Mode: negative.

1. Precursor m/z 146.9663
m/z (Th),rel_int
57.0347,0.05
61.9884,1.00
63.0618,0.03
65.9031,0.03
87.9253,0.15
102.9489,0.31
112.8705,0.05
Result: Likely inorganic or metal-containing ion. A better scan would help confirm this. The spectrum may be mixed. tR 3.7 min. CE 30.

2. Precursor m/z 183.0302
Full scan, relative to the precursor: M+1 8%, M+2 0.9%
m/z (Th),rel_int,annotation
71.0502,0.11,
91.0933,0.02,
95.0504,0.22,C6H7O-
97.0296,0.33,C5H5O2-
114.1151,0.02,
115.0403,0.11,
123.0451,0.08,
139.0403,1.00,C7H7O3-
159.8467,0.02,
165.0197,0.05,C8H5O4-
183.0300,0.39,precursor
Result: Tentatively 2,4,6-trihydroxy-3-methylbenzoic acid, Cc1c(O)cc(O)c(C(=O)O)c1O or a related isomer (C8H8O5, [M-H]-). tR 2.6 min. CE 30.
Candidates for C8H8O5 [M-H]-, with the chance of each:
2,4,6-trihydroxy-3-methylbenzoic acid, Cc1c(O)cc(O)c(C(=O)O)c1O: 47%
2-(4-hydroxy-2-methyl-6-oxopyran-3-yl)acetic acid, Cc1oc(=O)cc(O)c1CC(=O)O: 3%
other: 50%

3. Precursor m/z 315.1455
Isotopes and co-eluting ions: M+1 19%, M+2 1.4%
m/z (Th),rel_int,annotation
72.9930,0.05,C2HO3-
75.0088,0.68,C2H3O3-
95.9291,0.02,
130.0878,0.02,
153.0673,0.03,
203.8858,0.02,
264.2109,0.02,
315.1452,1.00,precursor
Result: Tentative composition C15H23O7-. tR 2.0 min. CE 30.

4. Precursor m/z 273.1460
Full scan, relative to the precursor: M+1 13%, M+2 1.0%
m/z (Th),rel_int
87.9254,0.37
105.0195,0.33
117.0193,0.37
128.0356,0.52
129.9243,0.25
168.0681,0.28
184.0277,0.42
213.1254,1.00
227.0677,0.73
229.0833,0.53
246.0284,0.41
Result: Tentative composition C12H21N2O5-. tR 1.6 min. CE 30.

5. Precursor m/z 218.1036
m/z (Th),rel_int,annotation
71.0138,0.10,C3H3O2-
71.0501,0.06,C4H7O-
84.0455,0.05,C4H6NO-
88.0404,1.00,C3H6NO2-
89.0244,0.22,C3H5O3-
102.0564,0.04,C4H8NO2-
128.0352,0.38,C5H6NO3-
130.0875,0.03,
133.0505,0.04,
146.0460,0.08,C5H8NO4-
146.0822,0.44,C6H12NO3-
174.0772,0.15,C7H12NO4-
200.0565,0.11,
218.1035,0.33,precursor
Result: [M-H]- of C9H17NO5; best candidate, uncertain: pantothenic acid, CC(C)(CO)C(O)C(=O)NCCC(=O)O. Class: Organooxygen compounds. The spectrum may be mixed. tR 1.6 min. CE 30.
Candidates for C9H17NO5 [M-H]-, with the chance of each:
pantothenic acid, CC(C)(CO)C(O)C(=O)NCCC(=O)O: 58%
other: 42%

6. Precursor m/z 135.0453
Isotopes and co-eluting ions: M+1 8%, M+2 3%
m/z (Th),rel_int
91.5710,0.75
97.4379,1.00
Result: Tentative composition C8H7O2-. A better scan would help confirm this. Much of the strong signal is not assigned to this ion. tR 2.2 min. CE 30.

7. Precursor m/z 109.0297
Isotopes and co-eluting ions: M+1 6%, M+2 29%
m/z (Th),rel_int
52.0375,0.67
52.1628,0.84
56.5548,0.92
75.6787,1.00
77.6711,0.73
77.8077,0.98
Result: Tentative composition C6H5O2-. May be an in-source fragment. Much of the strong signal is not assigned to this ion. tR 3.9 min. CE 30.

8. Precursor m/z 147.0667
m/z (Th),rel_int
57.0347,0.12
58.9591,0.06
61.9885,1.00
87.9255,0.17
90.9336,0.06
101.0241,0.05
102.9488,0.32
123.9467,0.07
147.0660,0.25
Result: The ion is C6H11O4-. Much of the strong signal is not assigned to this ion. The spectrum may be mixed. tR 3.6 min. CE 30.

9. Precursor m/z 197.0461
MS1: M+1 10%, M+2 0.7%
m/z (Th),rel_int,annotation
72.9933,1.00,C2HO3-
96.9613,0.09,
97.9605,0.07,
123.0454,0.55,C7H7O2-
124.9563,0.09,
135.0454,0.71,C8H7O2-
140.9513,0.12,
141.9509,0.07,
154.0877,0.06,
162.8394,0.07,
168.9482,0.07,
168.9625,0.17,
179.0352,0.64,C9H7O4-
197.0452,0.28,precursor
Result: Tentative composition C9H9O5-. This ion alone may not settle the call. tR 3.3 min. CE 30.

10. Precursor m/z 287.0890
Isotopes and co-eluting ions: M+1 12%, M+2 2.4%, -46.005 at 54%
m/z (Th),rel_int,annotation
55.5465,0.05,
71.7724,0.05,
78.2603,0.05,
213.7879,0.05,
237.1857,0.05,
241.0834,1.00,C10H13N2O5-
Result: Tentative composition C11H15N2O7-. tR 2.3 min. CE 30.

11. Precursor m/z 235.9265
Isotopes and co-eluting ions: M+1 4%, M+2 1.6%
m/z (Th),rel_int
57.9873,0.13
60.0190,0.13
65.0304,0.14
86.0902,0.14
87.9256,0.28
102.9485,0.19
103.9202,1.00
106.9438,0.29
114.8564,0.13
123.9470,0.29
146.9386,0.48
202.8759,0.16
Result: Likely inorganic or metal-containing ion. tR 2.2 min. CE 30.

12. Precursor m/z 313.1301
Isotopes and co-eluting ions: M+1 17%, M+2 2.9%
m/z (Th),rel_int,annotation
51.9869,0.02,
72.9931,0.06,C2HO3-
75.0088,0.89,C2H3O3-
179.0711,0.03,
207.1035,0.03,
267.0178,0.02,
313.1300,1.00,precursor
Result: Likely formula C15H22O7 ([M-H]-, ion C15H21O7-). tR 3.4 min. CE 30.

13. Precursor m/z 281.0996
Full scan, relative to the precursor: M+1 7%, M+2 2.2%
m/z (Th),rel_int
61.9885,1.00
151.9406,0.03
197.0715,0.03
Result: The ion is C9H17N2O8-. A better scan would help confirm this. tR 3.4 min. CE 30.

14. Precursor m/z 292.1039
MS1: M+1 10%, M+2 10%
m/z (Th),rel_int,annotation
58.0298,0.03,
61.9883,0.03,
83.0136,0.06,C4H3O2-
89.0243,1.00,C3H5O3-
101.0244,0.18,C4H5O3-
110.0973,0.04,
130.0872,0.91,C6H12NO2-
140.0351,0.02,
142.0509,0.15,C6H8NO3-
172.0978,0.09,C8H14NO3-
202.1085,0.08,C9H16NO4-
205.0540,0.05,
214.1082,0.04,
292.1042,0.10,precursor
Result: Tentatively N-Acetylmuramic Acid, CC(=O)NC1C(O)OC(CO)C(O)C1OC(C)C(=O)O or a related isomer (C11H19NO8, [M-H]-). Class: Organooxygen compounds. tR 1.5 min. CE 30.
Candidates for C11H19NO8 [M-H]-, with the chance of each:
N-Acetylmuramic Acid, CC(=O)NC1C(O)OC(CO)C(O)C1OC(C)C(=O)O: 72%
CC(=O)OC1OC(CO)C(O)C(OC(C)C(=O)O)C1N: 8%
CC(=O)NC1C(O)OC(CO)C(O)C1OCCC(=O)O: 3%
CC(=O)NC1C(O)OC(CO)C(O)C1OC(=O)C(C)O: 3%
other: 14%

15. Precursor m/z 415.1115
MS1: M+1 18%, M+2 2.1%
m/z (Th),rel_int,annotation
108.0200,0.03,
151.0262,1.00,C5H3N4O2-
152.0291,0.03,
165.0421,0.02,
265.0573,0.04,
283.0680,0.18,C10H11N4O6-
415.1106,0.90,precursor
Result: Likely formula C15H20N4O10 ([M-H]-, ion C15H19N4O10-). tR 2.3 min. CE 30.
Candidates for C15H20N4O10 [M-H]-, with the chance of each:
O=c1[nH]n(C2OC(CO)C(O)C2O)c(=O)c2ncn(C3OC(CO)C(O)C3O)c12: 30%
O=c1[nH]n(C2OC(CO)C(O)C2O)c(=O)c2c1ncn2C1OC(CO)C(O)C1O: 17%
other: 53%

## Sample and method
Acquired on: Thermo Scientific Q Exactive Plus
